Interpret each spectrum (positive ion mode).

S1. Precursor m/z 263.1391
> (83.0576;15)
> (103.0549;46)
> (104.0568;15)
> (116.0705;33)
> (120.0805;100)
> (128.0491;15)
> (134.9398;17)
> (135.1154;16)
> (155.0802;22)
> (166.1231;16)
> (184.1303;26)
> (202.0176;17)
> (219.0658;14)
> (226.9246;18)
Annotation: C14H19N2O3+; most likely C14H18N2O3 as [M+H]+. No structure assigned. RT = 145 s

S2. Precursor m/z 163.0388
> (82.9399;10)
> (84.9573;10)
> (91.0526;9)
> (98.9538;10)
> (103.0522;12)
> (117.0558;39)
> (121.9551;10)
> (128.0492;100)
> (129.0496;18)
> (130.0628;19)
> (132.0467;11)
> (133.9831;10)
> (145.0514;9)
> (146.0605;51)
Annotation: Tentative composition C9H7O3+. Some main peaks are unassigned, so the spectrum may be mixed. RT = 148 s

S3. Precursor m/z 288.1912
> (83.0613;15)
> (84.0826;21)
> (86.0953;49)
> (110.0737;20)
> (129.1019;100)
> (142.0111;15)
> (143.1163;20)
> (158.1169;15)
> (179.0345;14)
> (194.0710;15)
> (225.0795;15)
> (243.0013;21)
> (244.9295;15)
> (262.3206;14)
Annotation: Low-mass fragments fit 86.0953 C5H12N+, 83.0613 C4H7N2+. Often a marker: 86.0953 (leucine or isoleucine immonium); isomers are possible. No formula scored well. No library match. RT = 143 s

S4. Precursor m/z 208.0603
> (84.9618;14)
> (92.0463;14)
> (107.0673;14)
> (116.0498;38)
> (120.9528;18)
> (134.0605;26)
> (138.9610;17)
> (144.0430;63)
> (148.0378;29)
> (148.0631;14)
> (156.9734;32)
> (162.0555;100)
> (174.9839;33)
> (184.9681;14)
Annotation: Composition C10H10NO4+; not identified further. Some main peaks are unassigned, so the spectrum may be mixed. RT = 130 s

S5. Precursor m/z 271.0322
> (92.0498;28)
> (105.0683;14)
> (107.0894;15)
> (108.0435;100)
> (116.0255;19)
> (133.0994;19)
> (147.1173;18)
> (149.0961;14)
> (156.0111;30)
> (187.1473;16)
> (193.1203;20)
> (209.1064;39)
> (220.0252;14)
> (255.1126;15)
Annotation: Low-mass fragments fit 92.0498 C6H6N+. No formula scored well. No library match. RT = 159 s

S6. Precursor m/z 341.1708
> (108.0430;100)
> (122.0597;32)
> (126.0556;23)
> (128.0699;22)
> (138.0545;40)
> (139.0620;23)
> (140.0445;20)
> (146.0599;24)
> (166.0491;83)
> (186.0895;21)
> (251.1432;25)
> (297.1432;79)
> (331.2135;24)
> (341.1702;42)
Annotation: Low-mass fragments fit 140.0445 C5H6N3O2+, 126.0556 C6H8NO2+. No formula scored well. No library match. RT = 145 s

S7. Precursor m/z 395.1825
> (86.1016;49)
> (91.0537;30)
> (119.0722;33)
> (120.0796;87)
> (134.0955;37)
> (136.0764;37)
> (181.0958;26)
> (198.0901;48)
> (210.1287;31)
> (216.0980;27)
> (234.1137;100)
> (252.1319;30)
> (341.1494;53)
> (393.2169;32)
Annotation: Mass differences fit 3 H2O to 341.1494. Low-mass fragments fit 136.0764 C8H10NO+, 134.0955 C9H12N+, 91.0537 C7H7+. Often a marker: 136.0764 (tyrosine immonium), 91.0537 (benzyl or tropylium); isomers are possible. No formula scored well. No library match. RT = 162 s

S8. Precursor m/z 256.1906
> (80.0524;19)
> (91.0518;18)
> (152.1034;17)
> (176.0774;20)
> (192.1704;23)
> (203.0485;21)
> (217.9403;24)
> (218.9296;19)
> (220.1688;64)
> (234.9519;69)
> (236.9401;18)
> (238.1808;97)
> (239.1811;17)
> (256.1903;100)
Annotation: Composition C14H26NO3+; not identified further. Some main peaks are unassigned, so the spectrum may be mixed. RT = 142 s

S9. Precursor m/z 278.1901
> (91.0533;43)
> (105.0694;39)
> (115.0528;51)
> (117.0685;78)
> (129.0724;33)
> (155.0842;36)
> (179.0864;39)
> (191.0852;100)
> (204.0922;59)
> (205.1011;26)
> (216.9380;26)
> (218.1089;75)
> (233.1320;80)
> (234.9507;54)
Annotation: Composition C20H24N+; not identified further. RT = 143 s

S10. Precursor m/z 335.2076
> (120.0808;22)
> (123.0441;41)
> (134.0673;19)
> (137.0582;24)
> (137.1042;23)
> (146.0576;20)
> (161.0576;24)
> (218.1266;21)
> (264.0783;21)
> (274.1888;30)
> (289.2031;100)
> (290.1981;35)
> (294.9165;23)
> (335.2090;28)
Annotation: Low-mass fragments fit 120.0808 C8H10N+. Often a marker: 120.0808 (phenylalanine immonium); isomers are possible. Formula candidates: C17H27N4O3+ (score 0.38, explains 55%). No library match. RT = 156 s

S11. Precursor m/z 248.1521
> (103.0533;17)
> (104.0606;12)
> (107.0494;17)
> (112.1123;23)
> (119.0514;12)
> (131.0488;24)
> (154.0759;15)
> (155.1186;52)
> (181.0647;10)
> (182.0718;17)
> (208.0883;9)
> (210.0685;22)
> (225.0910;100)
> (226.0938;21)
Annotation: Low-mass fragments fit 155.1186 C8H15N2O+, 112.1123 C7H14N+. No formula scored well. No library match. RT = 169 s

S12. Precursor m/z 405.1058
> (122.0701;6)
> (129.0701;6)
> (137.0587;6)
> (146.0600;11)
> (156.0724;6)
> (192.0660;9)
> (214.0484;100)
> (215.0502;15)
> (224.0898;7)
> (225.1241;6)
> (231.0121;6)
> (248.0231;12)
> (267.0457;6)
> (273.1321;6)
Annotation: Likely (2-oxo-2,3-dihydro-1H-indol-3-yl)acetic acid, O=C(O)CC1C(O)=Nc2ccccc21 (C10H9NO3, [2M+Na]+). Another ion of the same compound would help confirm this. RT = 149 s.
Peak assignments: 192.0660: C10H10NO3+; 146.0600: C9H8NO+; 137.0587: C8H9O2+; 129.0701: C10H9+

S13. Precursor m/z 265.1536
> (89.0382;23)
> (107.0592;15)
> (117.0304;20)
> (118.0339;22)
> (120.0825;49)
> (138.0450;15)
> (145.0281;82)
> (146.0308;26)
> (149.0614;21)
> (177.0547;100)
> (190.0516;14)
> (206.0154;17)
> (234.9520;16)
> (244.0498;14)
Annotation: Low-mass fragments fit 89.0382 C7H5+. No formula scored well. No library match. RT = 119 s

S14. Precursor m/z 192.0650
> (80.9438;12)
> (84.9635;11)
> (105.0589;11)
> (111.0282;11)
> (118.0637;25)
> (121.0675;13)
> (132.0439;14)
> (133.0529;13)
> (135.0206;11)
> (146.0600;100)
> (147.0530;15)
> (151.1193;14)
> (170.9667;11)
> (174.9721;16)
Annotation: Composition C10H10NO3+; not identified further. RT = 127 s

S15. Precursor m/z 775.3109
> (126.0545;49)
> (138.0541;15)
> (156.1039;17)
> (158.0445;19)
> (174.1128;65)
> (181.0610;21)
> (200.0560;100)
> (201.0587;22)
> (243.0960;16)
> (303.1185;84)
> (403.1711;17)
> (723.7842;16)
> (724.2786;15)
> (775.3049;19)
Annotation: Low-mass fragments fit 174.1128 C8H16NO3+. No formula scored well. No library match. RT = 158 s

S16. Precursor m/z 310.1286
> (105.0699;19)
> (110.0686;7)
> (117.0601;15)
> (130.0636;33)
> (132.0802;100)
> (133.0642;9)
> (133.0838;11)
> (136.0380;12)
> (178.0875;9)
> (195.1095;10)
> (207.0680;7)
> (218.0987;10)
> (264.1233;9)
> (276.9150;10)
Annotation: Tentative composition C15H20NO6+. RT = 160 s.
Peak assignments: 264.1233: C14H18NO4+; 133.0642: C9H9O+; 132.0802: C9H10N+; 105.0699: C8H9+

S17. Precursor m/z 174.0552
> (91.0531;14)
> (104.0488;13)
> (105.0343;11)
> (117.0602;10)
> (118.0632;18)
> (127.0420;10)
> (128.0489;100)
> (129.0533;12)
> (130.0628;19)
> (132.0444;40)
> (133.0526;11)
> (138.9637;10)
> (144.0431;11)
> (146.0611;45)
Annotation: Mass differences fit CO to 146.0611, C2H2O to 132.0444, CH2O2 to 128.0489. Low-mass fragments fit 128.0489 C9H6N+, 104.0488 C7H6N+. No formula scored well. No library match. RT = 153 s

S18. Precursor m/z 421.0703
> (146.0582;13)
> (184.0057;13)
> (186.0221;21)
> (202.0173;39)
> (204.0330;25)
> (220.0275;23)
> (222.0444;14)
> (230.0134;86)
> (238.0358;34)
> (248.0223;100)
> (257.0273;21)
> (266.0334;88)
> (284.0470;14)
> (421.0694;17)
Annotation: Formula candidates: C18H17N2O8S+ (score 0.31, explains 87%). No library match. RT = 153 s

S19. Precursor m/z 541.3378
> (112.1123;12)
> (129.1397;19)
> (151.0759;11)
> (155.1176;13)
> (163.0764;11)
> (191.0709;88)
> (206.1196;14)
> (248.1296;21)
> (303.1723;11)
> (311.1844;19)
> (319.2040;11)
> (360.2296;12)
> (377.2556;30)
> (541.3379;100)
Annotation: C30H45N4O5+; most likely C30H44N4O5 as [M+H]+. No structure assigned. RT = 175 s.
Peak assignments: 541.3379: C30H45N4O5+ precursor; 377.2556: C20H33N4O3+; 248.1296: C17H16N2+•; 191.0709: C11H11O3+; 155.1176: C8H15N2O+; 151.0759: C9H11O2+; 112.1123: C7H14N+

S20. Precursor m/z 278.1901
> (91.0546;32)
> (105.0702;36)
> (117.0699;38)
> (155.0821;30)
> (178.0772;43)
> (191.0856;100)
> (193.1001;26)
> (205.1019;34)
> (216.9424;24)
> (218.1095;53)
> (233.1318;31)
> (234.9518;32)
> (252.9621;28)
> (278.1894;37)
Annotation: Composition C20H24N+; not identified further. A better scan would help confirm this. RT = 109 s.
Peak assignments: 278.1894: C20H24N+ precursor; 233.1318: C18H17+; 218.1095: C17H14+•; 205.1019: C16H13+; 193.1001: C15H13+; 191.0856: C15H11+; 178.0772: C14H10+•; 117.0699: C9H9+; 105.0702: C8H9+; 91.0546: C7H7+

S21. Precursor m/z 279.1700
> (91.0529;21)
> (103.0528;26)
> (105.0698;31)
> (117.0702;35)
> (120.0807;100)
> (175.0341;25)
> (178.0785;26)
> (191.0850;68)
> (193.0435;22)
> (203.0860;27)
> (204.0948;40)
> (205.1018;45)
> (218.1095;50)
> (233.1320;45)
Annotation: Tentative composition C15H23N2O3+. RT = 172 s

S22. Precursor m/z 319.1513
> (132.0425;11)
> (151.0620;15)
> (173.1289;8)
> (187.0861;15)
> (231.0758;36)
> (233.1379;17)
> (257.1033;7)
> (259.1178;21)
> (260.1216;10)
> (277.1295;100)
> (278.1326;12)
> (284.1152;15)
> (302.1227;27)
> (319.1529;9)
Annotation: Mass differences fit NH3 to 302.1227. No formula scored well. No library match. RT = 120 s

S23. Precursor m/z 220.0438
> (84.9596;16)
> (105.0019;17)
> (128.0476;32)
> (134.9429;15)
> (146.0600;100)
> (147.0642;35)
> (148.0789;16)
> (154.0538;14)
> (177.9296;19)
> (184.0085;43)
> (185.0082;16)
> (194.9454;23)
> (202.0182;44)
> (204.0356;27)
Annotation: No formula scored well. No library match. RT = 147 s

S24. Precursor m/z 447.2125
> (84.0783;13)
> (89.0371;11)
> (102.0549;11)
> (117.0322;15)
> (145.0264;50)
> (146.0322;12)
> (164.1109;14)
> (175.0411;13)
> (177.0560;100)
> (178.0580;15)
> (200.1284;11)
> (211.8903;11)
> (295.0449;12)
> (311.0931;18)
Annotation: Low-mass fragments fit 102.0549 C4H8NO2+. No formula scored well. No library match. RT = 140 s

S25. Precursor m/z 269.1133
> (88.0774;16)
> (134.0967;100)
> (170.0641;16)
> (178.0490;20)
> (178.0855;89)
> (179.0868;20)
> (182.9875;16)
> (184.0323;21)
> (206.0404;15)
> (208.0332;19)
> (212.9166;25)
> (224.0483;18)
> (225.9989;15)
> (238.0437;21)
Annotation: Tentative composition C12H17N2O5+. Some main peaks are unassigned, so the spectrum may be mixed. RT = 112 s

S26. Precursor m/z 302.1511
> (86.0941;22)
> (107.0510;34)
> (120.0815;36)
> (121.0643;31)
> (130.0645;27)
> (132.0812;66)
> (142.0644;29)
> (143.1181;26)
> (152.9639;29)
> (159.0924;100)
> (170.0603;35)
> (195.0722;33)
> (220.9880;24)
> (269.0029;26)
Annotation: Low-mass fragments fit 143.1181 C7H15N2O+, 142.0644 C10H8N+, 132.0812 C9H10N+, 130.0645 C9H8N+, 120.0815 C8H10N+. Often a marker: 130.0645 (indole methylene), 120.0815 (phenylalanine immonium); isomers are possible. Formula candidates: C16H20N3O3+ (score 0.09, explains 47%). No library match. RT = 171 s

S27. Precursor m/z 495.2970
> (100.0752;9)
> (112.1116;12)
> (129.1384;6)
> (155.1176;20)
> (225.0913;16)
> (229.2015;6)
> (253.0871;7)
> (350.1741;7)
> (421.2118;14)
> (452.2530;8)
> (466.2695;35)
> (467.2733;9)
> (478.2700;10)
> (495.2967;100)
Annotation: C28H39N4O4+; most likely C28H38N4O4 as [M+H]+. No structure assigned. RT = 168 s.
Peak assignments: 495.2967: C28H39N4O4+ precursor; 478.2700: C28H36N3O4+; 466.2695: C27H36N3O4+; 452.2530: C26H34N3O4+; 421.2118: C25H29N2O4+; 350.1741: C22H24NO3+; 253.0871: C16H13O3+; 229.2015: C11H25N4O+; 225.0913: C15H13O2+; 155.1176: C8H15N2O+; 129.1384: C7H17N2+; 112.1116: C7H14N+; 100.0752: C5H10NO+
Candidates for C28H38N4O4 [M+H]+, with the chance of each: O=C1CC2NCCCNCCCCN(CCCN1)C(=O)CCc1ccc(O)c(c1)Oc1ccc2cc1 (in silico): 0.17; none of these: 0.83

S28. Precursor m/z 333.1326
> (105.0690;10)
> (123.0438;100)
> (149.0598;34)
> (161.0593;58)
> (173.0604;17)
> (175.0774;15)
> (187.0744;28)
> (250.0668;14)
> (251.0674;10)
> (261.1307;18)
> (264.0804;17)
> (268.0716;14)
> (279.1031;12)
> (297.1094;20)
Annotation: Tentative composition C18H21O6+. RT = 159 s.
Peak assignments: 279.1031: C18H15O3+; 268.0716: C16H12O4+•; 187.0744: C12H11O2+; 173.0604: C11H9O2+; 161.0593: C10H9O2+; 149.0598: C9H9O2+; 123.0438: C7H7O2+; 105.0690: C8H9+

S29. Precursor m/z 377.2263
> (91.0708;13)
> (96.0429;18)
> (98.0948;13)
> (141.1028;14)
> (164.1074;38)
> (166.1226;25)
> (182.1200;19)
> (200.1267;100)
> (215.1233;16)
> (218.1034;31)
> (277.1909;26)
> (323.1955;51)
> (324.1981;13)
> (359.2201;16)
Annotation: Mass differences fit 3 H2O to 323.1955. Low-mass fragments fit 164.1074 C10H14NO+, 141.1028 C7H13N2O+. No formula scored well. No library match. RT = 136 s

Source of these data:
Species: Mus musculus
MS platform: maXis
Study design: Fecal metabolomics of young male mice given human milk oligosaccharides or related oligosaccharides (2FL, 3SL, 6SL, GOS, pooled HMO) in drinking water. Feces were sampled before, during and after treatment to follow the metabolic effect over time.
Treatment: 2FL in drinking water
Treatment stage: Post-treatment
Method: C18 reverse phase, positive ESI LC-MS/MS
Material: feces
Time: day after treatment: d12
